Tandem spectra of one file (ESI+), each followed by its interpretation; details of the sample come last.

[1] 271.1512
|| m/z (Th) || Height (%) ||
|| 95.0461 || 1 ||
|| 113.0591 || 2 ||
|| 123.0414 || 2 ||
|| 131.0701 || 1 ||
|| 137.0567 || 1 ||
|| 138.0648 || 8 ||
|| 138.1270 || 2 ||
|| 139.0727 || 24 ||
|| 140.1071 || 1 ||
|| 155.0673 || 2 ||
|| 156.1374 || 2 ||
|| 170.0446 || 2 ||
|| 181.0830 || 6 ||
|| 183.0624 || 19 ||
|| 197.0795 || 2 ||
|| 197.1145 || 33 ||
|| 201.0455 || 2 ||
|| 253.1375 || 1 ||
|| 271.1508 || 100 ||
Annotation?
No annotation. It comes off at 4.5 min.

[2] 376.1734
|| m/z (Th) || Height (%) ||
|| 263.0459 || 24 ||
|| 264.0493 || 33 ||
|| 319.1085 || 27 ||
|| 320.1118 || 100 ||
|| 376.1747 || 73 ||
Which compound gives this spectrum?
Neutral losses: C4H8 to 320.1118. Tentative formulas, best first: C20H26NO6+ 0.56. If C20H26NO6+: fragments: 320.1118 C16H18NO6+, 264.0493 C12H10NO6+. It comes off at 4.6 min.

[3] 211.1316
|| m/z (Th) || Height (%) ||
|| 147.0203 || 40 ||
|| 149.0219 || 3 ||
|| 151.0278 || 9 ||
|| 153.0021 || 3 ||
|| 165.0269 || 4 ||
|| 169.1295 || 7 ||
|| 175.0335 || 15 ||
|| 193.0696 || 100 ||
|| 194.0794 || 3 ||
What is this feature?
Ion formula C12H19O3+; adduct and structure open. This scan alone may not settle the call. Some main peaks are unassigned, so the spectrum may be mixed. It comes off at 4.6 min.

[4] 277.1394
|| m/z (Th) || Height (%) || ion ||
|| 95.0850 || 3 || C7H11+ ||
|| 107.0848 || 3 || C8H11+ ||
|| 109.1012 || 4 || C8H13+ ||
|| 121.1009 || 8 || C9H13+ ||
|| 123.0800 || 9 || C8H11O+ ||
|| 133.1007 || 3 || C10H13+ ||
|| 135.1163 || 11 || C10H15+ ||
|| 137.0955 || 5 || C9H13O+ ||
|| 147.1165 || 3 || C11H15+ ||
|| 149.1324 || 9 || C11H17+ ||
|| 151.1112 || 5 || C10H15O+ ||
|| 161.1330 || 4 || C12H17+ ||
|| 163.1123 || 3 || C11H15O+ ||
|| 163.1472 || 3 || C12H19+ ||
|| 177.1267 || 4 || C12H17O+ ||
|| 179.1062 || 4 || C11H15O2+ ||
|| 207.1375 || 3 || C13H19O2+ ||
|| 217.1574 || 3 ||  ||
|| 219.1375 || 7 || C14H19O2+ ||
|| 231.1747 || 4 ||  ||
|| 241.1946 || 3 ||  ||
|| 242.1980 || 4 ||  ||
|| 259.1304 || 5 || C14H20NaO3+ ||
|| 259.1667 || 5 ||  ||
|| 259.2046 || 10 ||  ||
|| 260.1619 || 4 ||  ||
|| 260.2073 || 8 ||  ||
|| 277.1404 || 100 || precursor ||
Identity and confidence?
Ion formula probably C14H22NaO4+. This scan alone may not settle the call. It comes off at 4.7 min.

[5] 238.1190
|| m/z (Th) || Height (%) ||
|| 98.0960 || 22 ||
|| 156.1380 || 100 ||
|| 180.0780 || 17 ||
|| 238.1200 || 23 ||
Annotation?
Small ions: 156.1380 C9H18NO+, 98.0960 C6H12N+. Tentative formulas, best first: C9H21NO4P+ 0.29. It comes off at 4.8 min.

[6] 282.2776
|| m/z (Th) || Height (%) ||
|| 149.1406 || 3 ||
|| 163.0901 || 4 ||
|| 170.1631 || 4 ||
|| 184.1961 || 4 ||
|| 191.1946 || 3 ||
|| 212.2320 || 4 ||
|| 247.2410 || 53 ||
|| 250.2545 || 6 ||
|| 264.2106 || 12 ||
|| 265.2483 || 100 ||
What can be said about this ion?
Ion formula C18H36NO+; adduct and structure open. It comes off at 5.1 min.

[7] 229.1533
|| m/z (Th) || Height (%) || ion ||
|| 95.0853 || 7 || C7H11+ ||
|| 96.0802 || 28 || C6H10N+ ||
|| 102.0909 || 7 || C5H12NO+ ||
|| 108.0808 || 4 || C7H10N+ ||
|| 109.1007 || 6 || C8H13+ ||
|| 112.0745 || 4 || C6H10NO+ ||
|| 114.0910 || 6 || C6H12NO+ ||
|| 116.0694 || 4 || C5H10NO2+ ||
|| 122.1571 || 4 ||  ||
|| 123.1163 || 7 || C9H15+ ||
|| 127.0387 || 20 || C6H7O3+ ||
|| 151.1211 || 4 ||  ||
|| 154.1220 || 12 || C9H16NO+ ||
|| 155.0699 || 87 || C8H11O3+ ||
|| 157.0862 || 4 || C8H13O3+ ||
|| 168.1355 || 5 ||  ||
|| 169.1331 || 33 || C9H17N2O+ ||
|| 173.0962 || 9 ||  ||
|| 173.1329 || 6 ||  ||
|| 176.1512 || 11 ||  ||
|| 183.0653 || 6 ||  ||
|| 187.1105 || 6 ||  ||
|| 193.1212 || 8 ||  ||
|| 201.0891 || 12 ||  ||
|| 201.1271 || 16 ||  ||
|| 211.1899 || 9 ||  ||
|| 212.1724 || 6 ||  ||
|| 229.1535 || 100 || precursor ||
What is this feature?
Ion formula C11H21N2O3+; adduct and structure open. This scan alone may not settle the call. It comes off at 5.2 min.

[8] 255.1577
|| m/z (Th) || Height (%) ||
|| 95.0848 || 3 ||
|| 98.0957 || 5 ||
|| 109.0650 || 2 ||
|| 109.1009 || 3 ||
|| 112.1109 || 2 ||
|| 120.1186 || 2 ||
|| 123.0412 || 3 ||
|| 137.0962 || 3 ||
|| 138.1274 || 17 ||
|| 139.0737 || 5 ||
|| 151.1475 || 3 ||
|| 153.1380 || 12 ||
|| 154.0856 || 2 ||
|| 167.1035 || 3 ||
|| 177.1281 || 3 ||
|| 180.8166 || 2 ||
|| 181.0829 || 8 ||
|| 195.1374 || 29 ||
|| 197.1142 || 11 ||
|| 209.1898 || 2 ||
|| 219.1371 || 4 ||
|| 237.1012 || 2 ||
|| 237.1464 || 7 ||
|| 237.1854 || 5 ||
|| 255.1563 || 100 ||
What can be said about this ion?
Neutral losses: 2 H2O to 219.1371, C2H4O2 to 195.1374. Small ions: 153.1380 C9H17N2+, 151.1475 C11H19+, 138.1274 C9H16N+, 137.0962 C9H13O+, 109.1009 C8H13+, 109.0650 C7H9O+, 98.0957 C6H12N+, 95.0848 C7H11+. It comes off at 5.4 min.

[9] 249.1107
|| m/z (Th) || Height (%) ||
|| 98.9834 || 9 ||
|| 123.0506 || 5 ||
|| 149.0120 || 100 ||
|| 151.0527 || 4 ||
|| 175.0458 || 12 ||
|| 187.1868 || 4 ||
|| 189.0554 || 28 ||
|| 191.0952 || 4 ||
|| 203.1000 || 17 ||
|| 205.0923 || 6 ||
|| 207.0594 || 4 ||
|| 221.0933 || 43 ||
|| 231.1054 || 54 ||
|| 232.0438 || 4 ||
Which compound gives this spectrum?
Ion formula C14H17O4+; adduct and structure open. This scan alone may not settle the call. Some main peaks are unassigned, so the spectrum may be mixed. It comes off at 5.6 min.

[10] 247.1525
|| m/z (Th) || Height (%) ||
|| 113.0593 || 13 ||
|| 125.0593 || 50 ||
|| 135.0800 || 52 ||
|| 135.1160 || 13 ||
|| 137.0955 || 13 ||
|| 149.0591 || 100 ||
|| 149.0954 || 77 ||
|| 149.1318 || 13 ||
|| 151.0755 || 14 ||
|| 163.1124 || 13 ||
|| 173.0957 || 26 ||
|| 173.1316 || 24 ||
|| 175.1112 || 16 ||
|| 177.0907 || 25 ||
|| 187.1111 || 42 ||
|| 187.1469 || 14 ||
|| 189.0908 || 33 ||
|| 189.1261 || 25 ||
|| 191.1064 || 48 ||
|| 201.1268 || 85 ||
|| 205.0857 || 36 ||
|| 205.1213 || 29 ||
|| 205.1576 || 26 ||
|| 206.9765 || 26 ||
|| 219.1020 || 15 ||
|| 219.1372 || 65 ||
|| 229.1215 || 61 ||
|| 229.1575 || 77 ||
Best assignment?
Small ions: 173.1316 C13H17+, 149.1318 C11H17+, 135.1160 C10H15+, 113.0593 C6H9O2+. It comes off at 5.6 min.

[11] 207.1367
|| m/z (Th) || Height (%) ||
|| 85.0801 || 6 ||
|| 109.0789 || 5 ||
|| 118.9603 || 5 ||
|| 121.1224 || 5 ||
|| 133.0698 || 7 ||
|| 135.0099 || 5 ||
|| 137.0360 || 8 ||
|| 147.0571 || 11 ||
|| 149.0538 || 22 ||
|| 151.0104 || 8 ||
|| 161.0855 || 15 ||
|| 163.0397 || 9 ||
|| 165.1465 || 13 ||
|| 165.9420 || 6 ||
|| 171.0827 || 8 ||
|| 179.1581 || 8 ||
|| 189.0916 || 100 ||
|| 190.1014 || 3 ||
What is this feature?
Ion formula C13H19O2+; adduct and structure open. This scan alone may not settle the call. Some main peaks are unassigned, so the spectrum may be mixed. It comes off at 5.7 min.

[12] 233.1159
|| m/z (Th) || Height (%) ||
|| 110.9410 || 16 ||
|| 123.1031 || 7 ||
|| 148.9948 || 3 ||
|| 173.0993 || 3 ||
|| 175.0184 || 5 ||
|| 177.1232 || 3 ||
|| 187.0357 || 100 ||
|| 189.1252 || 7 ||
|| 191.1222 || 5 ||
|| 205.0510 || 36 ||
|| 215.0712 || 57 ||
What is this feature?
Ion formula C14H17O3+; adduct and structure open. This scan alone may not settle the call. Some main peaks are unassigned, so the spectrum may be mixed. It comes off at 5.7 min.

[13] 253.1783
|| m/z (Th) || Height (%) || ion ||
|| 95.0851 || 20 || C7H11+ ||
|| 107.0850 || 32 || C8H11+ ||
|| 109.1006 || 34 || C8H13+ ||
|| 113.0591 || 22 || C6H9O2+ ||
|| 119.0851 || 21 || C9H11+ ||
|| 121.1007 || 33 || C9H13+ ||
|| 123.0799 || 36 || C8H11O+ ||
|| 125.0958 || 35 || C8H13O+ ||
|| 137.0957 || 42 || C9H13O+ ||
|| 139.1111 || 17 || C9H15O+ ||
|| 140.1064 || 31 ||  ||
|| 149.1318 || 32 || C11H17+ ||
|| 163.0720 || 18 ||  ||
|| 177.1270 || 37 || C12H17O+ ||
|| 179.1053 || 19 || C11H15O2+ ||
|| 189.1272 || 21 || C13H17O+ ||
|| 189.1630 || 22 || C14H21+ ||
|| 193.1212 || 19 || C12H17O2+ ||
|| 193.1584 || 29 || C13H21O+ ||
|| 195.0999 || 45 ||  ||
|| 196.1690 || 62 ||  ||
|| 207.1740 || 18 || C14H23O+ ||
|| 217.1581 || 37 || C15H21O+ ||
|| 221.1144 || 40 ||  ||
|| 235.1308 || 20 ||  ||
|| 235.1682 || 48 || C15H23O2+ ||
|| 236.1729 || 21 ||  ||
|| 253.1750 || 100 ||  ||
What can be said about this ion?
Ion C15H25O3+, likely [M+H]+ of C15H24O3; structure open. It comes off at 5.8 min.

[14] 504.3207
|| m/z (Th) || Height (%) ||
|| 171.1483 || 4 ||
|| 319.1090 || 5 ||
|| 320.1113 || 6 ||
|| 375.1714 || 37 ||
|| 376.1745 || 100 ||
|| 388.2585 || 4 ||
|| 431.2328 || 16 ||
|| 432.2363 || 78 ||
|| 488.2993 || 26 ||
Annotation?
Ion formula probably C29H47NO4P+. This ion alone may not settle the call. Some main peaks are unassigned, so the spectrum may be mixed. It comes off at 5.9 min.

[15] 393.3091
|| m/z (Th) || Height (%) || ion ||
|| 123.1164 || 28 || C9H15+ ||
|| 140.1431 || 6 || C9H18N+ ||
|| 254.1742 || 4 || C14H24NO3+ ||
|| 292.2009 || 3 ||  ||
|| 293.2047 || 9 ||  ||
|| 308.2162 || 2 ||  ||
|| 320.2212 || 52 || C19H30NO3+ ||
|| 348.2273 || 5 ||  ||
|| 376.2838 || 14 || C23H38NO3+ ||
|| 393.3102 || 100 || precursor ||
What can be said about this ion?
Ion formula probably C23H41N2O3+. This scan alone may not settle the call. It comes off at 6.0 min.

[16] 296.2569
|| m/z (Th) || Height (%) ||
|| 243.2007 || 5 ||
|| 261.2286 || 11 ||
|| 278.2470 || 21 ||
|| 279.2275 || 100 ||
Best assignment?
Ion formula C18H34NO2+; adduct and structure open. It comes off at 6.1 min.

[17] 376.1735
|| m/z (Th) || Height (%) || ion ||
|| 100.1116 || 8 ||  ||
|| 263.0460 || 49 ||  ||
|| 264.0493 || 33 || C12H10NO6+ ||
|| 319.1086 || 81 ||  ||
|| 320.1117 || 100 || C16H18NO6+ ||
|| 359.2328 || 4 ||  ||
|| 376.1719 || 73 || precursor ||
Best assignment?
Ion formula probably C20H26NO6+. This scan alone may not settle the call. It comes off at 6.2 min.

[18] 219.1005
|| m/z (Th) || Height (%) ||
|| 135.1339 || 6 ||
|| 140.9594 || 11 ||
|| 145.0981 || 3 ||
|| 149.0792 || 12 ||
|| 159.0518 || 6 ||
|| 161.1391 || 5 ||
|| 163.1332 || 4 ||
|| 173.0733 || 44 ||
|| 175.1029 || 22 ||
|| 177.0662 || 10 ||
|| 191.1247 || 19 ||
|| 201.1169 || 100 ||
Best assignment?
Ion formula C13H15O3+; adduct and structure open. This scan alone may not settle the call. Some main peaks are unassigned, so the spectrum may be mixed. It comes off at 6.3 min.

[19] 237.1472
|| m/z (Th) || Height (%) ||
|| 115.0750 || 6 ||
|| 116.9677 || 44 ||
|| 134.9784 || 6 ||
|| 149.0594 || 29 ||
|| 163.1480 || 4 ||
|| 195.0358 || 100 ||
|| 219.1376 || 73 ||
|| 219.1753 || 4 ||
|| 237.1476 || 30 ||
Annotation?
Ion C14H21O3+, likely [M+H]+ of C14H20O3; structure open. It comes off at 6.3 min.

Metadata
Source: Homo sapiens
Acquired on: LTQ Orbitrap Velos
Preparation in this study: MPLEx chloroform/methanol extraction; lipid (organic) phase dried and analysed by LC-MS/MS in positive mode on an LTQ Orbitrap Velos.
Sample metadata: treatment: mock infection; time: 7 hours; method: lipidomics, positive mode; material: Calu-3 2B4 cells
Study: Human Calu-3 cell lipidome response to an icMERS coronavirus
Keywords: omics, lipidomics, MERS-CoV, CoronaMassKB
